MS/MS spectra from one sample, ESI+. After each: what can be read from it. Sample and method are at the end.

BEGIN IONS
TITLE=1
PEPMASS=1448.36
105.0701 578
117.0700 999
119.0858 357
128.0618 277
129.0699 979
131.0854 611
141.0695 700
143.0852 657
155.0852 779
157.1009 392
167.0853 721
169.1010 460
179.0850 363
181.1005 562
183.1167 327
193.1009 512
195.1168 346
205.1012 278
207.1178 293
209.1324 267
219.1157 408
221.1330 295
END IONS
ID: By mass alone: 169.1010 C13H13+, 157.1009 C12H13+, 155.0852 C12H11+, 143.0852 C11H11+, 141.0695 C11H9+, 131.0854 C10H11+, 129.0699 C10H9+, 119.0858 C9H11+, 117.0700 C9H9+, 105.0701 C8H9+. Retention time: 7.7 min.

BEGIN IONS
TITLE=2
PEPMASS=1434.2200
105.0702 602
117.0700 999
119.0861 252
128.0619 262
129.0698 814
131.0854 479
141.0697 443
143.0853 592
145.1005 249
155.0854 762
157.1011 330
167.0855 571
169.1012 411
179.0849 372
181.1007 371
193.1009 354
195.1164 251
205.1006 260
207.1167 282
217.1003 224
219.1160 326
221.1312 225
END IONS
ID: By mass alone: 169.1012 C13H13+, 157.1011 C12H13+, 155.0854 C12H11+, 145.1005 C11H13+, 143.0853 C11H11+, 141.0697 C11H9+, 131.0854 C10H11+, 129.0698 C10H9+, 119.0861 C9H11+, 117.0700 C9H9+, 105.0702 C8H9+. Retention time: 7.7 min.

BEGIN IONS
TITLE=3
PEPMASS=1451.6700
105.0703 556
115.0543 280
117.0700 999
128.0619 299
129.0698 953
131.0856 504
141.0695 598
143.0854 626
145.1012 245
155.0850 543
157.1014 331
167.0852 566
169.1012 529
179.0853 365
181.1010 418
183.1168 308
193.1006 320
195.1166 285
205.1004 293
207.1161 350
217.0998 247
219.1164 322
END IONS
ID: By mass alone: 169.1012 C13H13+, 157.1014 C12H13+, 155.0850 C12H11+, 145.1012 C11H13+, 143.0854 C11H11+, 141.0695 C11H9+, 131.0856 C10H11+, 129.0698 C10H9+, 117.0700 C9H9+, 115.0543 C9H7+, 105.0703 C8H9+. Retention time: 7.7 min.

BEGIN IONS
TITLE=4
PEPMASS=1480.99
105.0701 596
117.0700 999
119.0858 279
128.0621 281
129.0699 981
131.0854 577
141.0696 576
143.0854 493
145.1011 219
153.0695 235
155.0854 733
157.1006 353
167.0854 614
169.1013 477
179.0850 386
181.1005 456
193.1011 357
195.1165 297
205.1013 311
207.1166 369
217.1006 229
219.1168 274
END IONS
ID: By mass alone: 169.1013 C13H13+, 157.1006 C12H13+, 155.0854 C12H11+, 145.1011 C11H13+, 143.0854 C11H11+, 141.0696 C11H9+, 131.0854 C10H11+, 129.0699 C10H9+, 119.0858 C9H11+, 117.0700 C9H9+, 105.0701 C8H9+. Retention time: 7.7 min.

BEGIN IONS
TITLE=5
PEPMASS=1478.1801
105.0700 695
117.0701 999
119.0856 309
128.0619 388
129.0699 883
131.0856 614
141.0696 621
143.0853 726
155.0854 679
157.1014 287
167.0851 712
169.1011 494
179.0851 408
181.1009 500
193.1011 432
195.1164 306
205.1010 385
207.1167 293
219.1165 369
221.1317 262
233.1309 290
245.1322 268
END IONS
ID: By mass alone: 169.1011 C13H13+, 157.1014 C12H13+, 155.0854 C12H11+, 143.0853 C11H11+, 141.0696 C11H9+, 131.0856 C10H11+, 129.0699 C10H9+, 119.0856 C9H11+, 117.0701 C9H9+, 105.0700 C8H9+. Retention time: 7.7 min.

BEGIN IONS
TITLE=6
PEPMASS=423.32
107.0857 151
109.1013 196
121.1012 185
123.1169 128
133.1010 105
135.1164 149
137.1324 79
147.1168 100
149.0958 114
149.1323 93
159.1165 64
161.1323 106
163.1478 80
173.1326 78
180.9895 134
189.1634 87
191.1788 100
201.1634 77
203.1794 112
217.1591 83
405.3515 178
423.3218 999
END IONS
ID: By mass alone: 173.1326 C13H17+, 163.1478 C12H19+, 161.1323 C12H17+, 159.1165 C12H15+, 149.1323 C11H17+, 149.0958 C10H13O+, 147.1168 C11H15+, 137.1324 C10H17+, 135.1164 C10H15+, 133.1010 C10H13+, 123.1169 C9H15+, 109.1013 C8H13+, 107.0857 C8H11+. Retention time: 7.8 min.

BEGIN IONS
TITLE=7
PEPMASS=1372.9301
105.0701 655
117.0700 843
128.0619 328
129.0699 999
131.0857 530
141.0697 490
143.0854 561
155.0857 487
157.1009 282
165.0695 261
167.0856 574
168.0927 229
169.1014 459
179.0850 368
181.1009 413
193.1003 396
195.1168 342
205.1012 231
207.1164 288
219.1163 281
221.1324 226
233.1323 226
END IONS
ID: By mass alone: 169.1014 C13H13+, 157.1009 C12H13+, 155.0857 C12H11+, 143.0854 C11H11+, 141.0697 C11H9+, 131.0857 C10H11+, 129.0699 C10H9+, 117.0700 C9H9+, 105.0701 C8H9+. Retention time: 7.8 min.

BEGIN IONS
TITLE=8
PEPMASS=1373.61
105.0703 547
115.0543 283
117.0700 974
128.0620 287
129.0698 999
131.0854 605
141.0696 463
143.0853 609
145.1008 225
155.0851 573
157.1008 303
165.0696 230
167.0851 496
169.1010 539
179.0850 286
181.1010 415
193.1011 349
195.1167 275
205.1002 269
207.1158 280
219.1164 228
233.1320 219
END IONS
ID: By mass alone: 169.1010 C13H13+, 157.1008 C12H13+, 155.0851 C12H11+, 145.1008 C11H13+, 143.0853 C11H11+, 141.0696 C11H9+, 131.0854 C10H11+, 129.0698 C10H9+, 117.0700 C9H9+, 115.0543 C9H7+, 105.0703 C8H9+. Retention time: 7.8 min.

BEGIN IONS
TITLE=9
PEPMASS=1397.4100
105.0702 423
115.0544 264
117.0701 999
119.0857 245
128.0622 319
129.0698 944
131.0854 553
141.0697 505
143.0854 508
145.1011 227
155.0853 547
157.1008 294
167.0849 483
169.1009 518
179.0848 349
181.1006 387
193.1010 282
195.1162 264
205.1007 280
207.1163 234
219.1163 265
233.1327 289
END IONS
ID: By mass alone: 169.1009 C13H13+, 157.1008 C12H13+, 155.0853 C12H11+, 145.1011 C11H13+, 143.0854 C11H11+, 141.0697 C11H9+, 131.0854 C10H11+, 129.0698 C10H9+, 119.0857 C9H11+, 117.0701 C9H9+, 115.0544 C9H7+, 105.0702 C8H9+. Retention time: 7.8 min.

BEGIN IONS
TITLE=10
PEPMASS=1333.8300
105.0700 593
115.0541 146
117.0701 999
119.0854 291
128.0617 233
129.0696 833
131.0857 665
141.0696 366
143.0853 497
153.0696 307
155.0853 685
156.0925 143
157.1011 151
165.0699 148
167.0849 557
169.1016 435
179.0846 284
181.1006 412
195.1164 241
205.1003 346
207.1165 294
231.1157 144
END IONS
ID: By mass alone: 169.1016 C13H13+, 157.1011 C12H13+, 155.0853 C12H11+, 143.0853 C11H11+, 141.0696 C11H9+, 131.0857 C10H11+, 129.0696 C10H9+, 119.0854 C9H11+, 117.0701 C9H9+, 115.0541 C9H7+, 105.0700 C8H9+. Retention time: 7.8 min.

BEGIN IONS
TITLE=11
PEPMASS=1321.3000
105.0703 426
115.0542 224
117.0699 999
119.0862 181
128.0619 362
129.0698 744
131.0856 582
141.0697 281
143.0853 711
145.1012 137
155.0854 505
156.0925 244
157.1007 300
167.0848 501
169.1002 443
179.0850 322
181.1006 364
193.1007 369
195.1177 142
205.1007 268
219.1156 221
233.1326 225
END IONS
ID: By mass alone: 157.1007 C12H13+, 155.0854 C12H11+, 145.1012 C11H13+, 143.0853 C11H11+, 141.0697 C11H9+, 131.0856 C10H11+, 129.0698 C10H9+, 117.0699 C9H9+, 115.0542 C9H7+, 105.0703 C8H9+. Retention time: 7.8 min.

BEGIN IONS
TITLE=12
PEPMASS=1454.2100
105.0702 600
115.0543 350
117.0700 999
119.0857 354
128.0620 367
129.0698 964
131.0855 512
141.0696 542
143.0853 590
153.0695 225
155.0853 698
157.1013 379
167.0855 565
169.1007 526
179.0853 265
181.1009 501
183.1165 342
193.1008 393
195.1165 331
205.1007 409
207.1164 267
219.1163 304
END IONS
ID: By mass alone: 169.1007 C13H13+, 157.1013 C12H13+, 155.0853 C12H11+, 143.0853 C11H11+, 141.0696 C11H9+, 131.0855 C10H11+, 129.0698 C10H9+, 119.0857 C9H11+, 117.0700 C9H9+, 115.0543 C9H7+, 105.0702 C8H9+. Retention time: 7.8 min.

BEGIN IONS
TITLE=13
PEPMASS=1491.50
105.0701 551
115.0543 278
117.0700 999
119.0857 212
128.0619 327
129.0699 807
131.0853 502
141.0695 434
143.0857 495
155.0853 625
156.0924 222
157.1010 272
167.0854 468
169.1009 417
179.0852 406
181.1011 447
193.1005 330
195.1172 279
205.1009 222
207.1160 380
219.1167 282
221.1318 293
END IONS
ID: By mass alone: 169.1009 C13H13+, 157.1010 C12H13+, 155.0853 C12H11+, 143.0857 C11H11+, 141.0695 C11H9+, 131.0853 C10H11+, 129.0699 C10H9+, 119.0857 C9H11+, 117.0700 C9H9+, 115.0543 C9H7+, 105.0701 C8H9+. Retention time: 7.8 min.

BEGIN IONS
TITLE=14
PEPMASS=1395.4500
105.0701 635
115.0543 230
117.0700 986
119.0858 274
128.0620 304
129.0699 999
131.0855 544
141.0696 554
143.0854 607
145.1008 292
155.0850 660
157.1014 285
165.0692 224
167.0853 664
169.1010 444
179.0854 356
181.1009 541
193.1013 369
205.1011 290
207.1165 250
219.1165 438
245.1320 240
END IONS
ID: By mass alone: 169.1010 C13H13+, 157.1014 C12H13+, 155.0850 C12H11+, 145.1008 C11H13+, 143.0854 C11H11+, 141.0696 C11H9+, 131.0855 C10H11+, 129.0699 C10H9+, 119.0858 C9H11+, 117.0700 C9H9+, 115.0543 C9H7+, 105.0701 C8H9+. Retention time: 7.8 min.

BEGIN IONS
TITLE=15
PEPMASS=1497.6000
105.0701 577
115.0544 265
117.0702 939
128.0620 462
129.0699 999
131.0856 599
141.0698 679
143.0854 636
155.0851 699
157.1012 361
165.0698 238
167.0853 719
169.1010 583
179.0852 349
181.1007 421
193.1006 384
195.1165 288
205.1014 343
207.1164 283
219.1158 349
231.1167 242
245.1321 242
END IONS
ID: By mass alone: 169.1010 C13H13+, 157.1012 C12H13+, 155.0851 C12H11+, 143.0854 C11H11+, 141.0698 C11H9+, 131.0856 C10H11+, 129.0699 C10H9+, 117.0702 C9H9+, 115.0544 C9H7+, 105.0701 C8H9+. Retention time: 7.8 min.

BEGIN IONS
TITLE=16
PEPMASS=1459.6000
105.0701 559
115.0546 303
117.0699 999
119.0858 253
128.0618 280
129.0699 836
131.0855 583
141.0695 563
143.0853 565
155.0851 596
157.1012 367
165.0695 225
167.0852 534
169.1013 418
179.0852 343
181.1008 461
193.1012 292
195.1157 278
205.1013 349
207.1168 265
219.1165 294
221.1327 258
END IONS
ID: By mass alone: 169.1013 C13H13+, 157.1012 C12H13+, 155.0851 C12H11+, 143.0853 C11H11+, 141.0695 C11H9+, 131.0855 C10H11+, 129.0699 C10H9+, 119.0858 C9H11+, 117.0699 C9H9+, 115.0546 C9H7+, 105.0701 C8H9+. Retention time: 7.8 min.

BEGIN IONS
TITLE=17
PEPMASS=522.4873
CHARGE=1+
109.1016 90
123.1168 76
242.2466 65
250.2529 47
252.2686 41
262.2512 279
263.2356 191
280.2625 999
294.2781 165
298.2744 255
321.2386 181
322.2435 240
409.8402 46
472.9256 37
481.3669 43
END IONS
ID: By mass alone: 123.1168 C9H15+, 109.1016 C8H13+. Retention time: 7.9 min.

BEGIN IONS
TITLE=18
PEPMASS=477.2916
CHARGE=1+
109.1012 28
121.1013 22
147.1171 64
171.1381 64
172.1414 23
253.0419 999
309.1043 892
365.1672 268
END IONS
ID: By mass alone: 171.1381 C10H19O2+, 147.1171 C11H15+. Retention time: 8.1 min.

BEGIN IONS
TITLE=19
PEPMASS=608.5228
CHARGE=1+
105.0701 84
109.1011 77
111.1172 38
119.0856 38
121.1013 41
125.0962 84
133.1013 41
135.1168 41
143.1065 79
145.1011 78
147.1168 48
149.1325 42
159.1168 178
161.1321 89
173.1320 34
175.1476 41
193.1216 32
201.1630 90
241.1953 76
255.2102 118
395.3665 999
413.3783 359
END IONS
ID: By mass alone: 161.1321 C12H17+, 159.1168 C12H15+, 145.1011 C11H13+, 143.1065 C8H15O2+, 125.0962 C8H13O+, 109.1011 C8H13+, 105.0701 C8H9+. Retention time: 8.1 min.

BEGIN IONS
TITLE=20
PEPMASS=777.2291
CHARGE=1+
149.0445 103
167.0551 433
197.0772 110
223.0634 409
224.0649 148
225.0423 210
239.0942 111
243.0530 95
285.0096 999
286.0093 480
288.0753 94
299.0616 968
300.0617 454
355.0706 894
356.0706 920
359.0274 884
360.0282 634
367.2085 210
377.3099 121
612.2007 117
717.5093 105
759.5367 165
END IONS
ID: Likely siloxane background ion. Confidence 0.95. Retention time: 8.3 min.

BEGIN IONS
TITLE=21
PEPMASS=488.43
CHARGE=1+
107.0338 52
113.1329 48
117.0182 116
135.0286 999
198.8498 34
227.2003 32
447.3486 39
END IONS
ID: By mass alone: 117.0182 C4H5O4+, 107.0338 C3H7O4+. Retention time: 8.5 min.

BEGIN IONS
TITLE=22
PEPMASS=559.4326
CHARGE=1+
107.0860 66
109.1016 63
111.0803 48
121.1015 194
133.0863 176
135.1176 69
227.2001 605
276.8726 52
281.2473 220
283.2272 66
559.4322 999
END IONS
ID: By mass alone: 133.0863 C6H13O3+, 111.0803 C7H11O+, 109.1016 C8H13+, 107.0860 C8H11+. Retention time: 8.6 min.

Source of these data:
Listed for the study as a whole: Homo sapiens, Felis catus
Mass spectrometer: qExactive
Method: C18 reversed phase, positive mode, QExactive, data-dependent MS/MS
Extract: 70% methanol swab extract
Dataset: Fermentation Festival Samples GNPS
Repository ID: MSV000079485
